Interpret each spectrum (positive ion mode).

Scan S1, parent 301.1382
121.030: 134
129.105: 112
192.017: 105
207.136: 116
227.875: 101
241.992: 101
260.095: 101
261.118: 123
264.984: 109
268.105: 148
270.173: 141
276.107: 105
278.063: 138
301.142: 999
Tentative composition C16H22NaO4+. A better scan would help confirm this. Observed at 5.0 min.

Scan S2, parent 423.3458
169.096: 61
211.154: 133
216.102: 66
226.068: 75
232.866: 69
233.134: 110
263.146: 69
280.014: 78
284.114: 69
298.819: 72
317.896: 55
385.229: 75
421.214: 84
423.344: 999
Tentative composition C24H48NaO4+. This ion alone may not settle the call. Observed at 7.0 min.

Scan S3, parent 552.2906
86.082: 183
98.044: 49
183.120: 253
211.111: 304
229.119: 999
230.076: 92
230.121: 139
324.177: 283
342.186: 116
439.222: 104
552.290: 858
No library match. Formula candidates: C31H42N3O4S+ 0.13. Observed at 2.8 min.

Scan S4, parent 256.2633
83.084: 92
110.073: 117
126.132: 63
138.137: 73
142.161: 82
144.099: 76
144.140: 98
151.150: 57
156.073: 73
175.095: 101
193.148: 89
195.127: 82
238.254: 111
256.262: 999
Tentative composition C16H34NO+. Observed at 9.1 min.

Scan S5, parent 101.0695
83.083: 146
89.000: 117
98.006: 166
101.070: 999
Tentative composition C4H9N2O+. Observed at 9.3 min.

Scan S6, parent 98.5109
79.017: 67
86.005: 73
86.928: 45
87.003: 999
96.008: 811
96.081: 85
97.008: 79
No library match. No formula scored well. Observed at 10.6 min.

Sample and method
Study organism: Escherichia coli
Mass spectrometer: maXis 4G
Study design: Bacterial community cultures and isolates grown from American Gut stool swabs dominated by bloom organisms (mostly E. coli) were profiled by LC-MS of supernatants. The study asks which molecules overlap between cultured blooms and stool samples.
Extract: solid-phase extraction, methanol eluate
Medium: tryptic soy broth
Material: culture supernatant
Study: AMG Bloom Attack
MassIVE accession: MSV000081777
